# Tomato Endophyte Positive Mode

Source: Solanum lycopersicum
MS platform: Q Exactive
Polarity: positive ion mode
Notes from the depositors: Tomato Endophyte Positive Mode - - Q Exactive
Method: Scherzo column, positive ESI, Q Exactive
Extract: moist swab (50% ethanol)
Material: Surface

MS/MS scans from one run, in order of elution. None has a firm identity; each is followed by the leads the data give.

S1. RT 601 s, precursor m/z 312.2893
strong (>30%): 86.0602 [C4H8NO+] 95.0856 [C7H11+] 294.2789 [C19H36NO+ (H2O lost)]
medium (5-30%): 79.0545 [C6H7+] 81.0701 [C6H9+] 82.0654 [C5H8N+] 83.0857 [C6H11+] 91.0543 [C7H7+] 93.0700 [C7H9+] 94.0651 [C6H8N+] 97.1014 [C7H13+] 100.0758 [C5H10NO+] 105.0700 [C8H9+] 107.0855 [C8H11+] 109.1013 [C8H13+] 119.0857 [C9H11+ (C10H27NO2 lost)] 121.1012 [C9H13+ (C10H25NO2 lost)] 133.1013 [C10H13+ (C9H25NO2 lost)] 135.1169 [C10H15+ (C9H23NO2 lost)] 147.1168 [C11H15+ (C8H23NO2 lost)] 259.2421 [C19H31+ (2 H2O + NH3 lost)] 264.2686 [C18H34N+ (CH4O2 lost)] 276.2682 [C19H34N+ (2 H2O lost)]
weak (<5%): 71.0858 [C5H11+] 80.0498 85.1014 95.0492 96.0809 97.0649 108.0808 [C7H10N+] 111.1170 [C8H15+] 112.0757 114.0920 123.1168 126.0915 161.1329
Annotation: A weak lead: SPB 19:2;O2, C19H37NO2, [M+H]+.

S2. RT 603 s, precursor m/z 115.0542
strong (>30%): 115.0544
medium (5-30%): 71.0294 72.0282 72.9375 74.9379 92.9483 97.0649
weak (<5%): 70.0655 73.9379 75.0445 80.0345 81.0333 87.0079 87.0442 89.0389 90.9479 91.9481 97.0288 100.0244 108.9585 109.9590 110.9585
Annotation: Composition C9H7+; not identified further. Possibly formed in the source.

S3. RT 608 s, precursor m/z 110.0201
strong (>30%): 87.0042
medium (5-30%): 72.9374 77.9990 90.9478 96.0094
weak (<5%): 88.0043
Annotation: Likely magnesium adduct ion: MgC2H4N3O+.

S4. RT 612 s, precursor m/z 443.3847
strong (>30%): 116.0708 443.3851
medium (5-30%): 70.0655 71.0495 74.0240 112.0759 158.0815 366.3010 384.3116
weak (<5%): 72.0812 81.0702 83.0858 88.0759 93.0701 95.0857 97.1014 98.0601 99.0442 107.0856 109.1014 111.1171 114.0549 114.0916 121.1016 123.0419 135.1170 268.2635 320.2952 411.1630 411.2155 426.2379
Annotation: Neutral losses: C3H9N to 384.3116. Formula candidates: C25H51N2O4+ 0.64. Top candidate: [M+H]+ of C25H50N2O4. Assuming C25H51N2O4+: assigned ions: 384.3116 C22H42NO4+, 366.3010 C22H40NO3+, 158.0815 C7H12NO3+, 121.1016 C9H13+, 116.0708 C5H10NO2+, 112.0759 C6H10NO+, 97.1014 C7H13+, 95.0857 C7H11+, 88.0759 C4H10NO+, 83.0858 C6H11+, 74.0240 C2H4NO2+, 71.0495 C4H7O+, 70.0655 C4H8N+.

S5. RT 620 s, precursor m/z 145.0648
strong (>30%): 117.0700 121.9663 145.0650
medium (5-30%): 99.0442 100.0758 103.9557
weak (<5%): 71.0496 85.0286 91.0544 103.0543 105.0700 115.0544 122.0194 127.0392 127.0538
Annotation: Composition C10H9O+; not identified further.

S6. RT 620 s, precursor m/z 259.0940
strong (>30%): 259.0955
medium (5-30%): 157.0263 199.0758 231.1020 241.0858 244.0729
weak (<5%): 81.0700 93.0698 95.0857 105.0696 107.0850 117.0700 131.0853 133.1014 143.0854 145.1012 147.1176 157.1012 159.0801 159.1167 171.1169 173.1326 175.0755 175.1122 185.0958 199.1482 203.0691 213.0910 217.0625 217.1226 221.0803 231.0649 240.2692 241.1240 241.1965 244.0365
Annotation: Ion formula probably C13H16NaO4+. This scan alone may not settle the call.

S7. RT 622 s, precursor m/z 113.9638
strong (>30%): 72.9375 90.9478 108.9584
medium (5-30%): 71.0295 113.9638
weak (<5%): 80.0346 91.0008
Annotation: Likely iron adduct ion: FeC2H4NO+.

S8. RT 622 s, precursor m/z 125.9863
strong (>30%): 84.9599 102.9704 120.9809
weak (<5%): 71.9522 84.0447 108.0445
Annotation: Likely calcium adduct ion: CaC3H4NO2+.
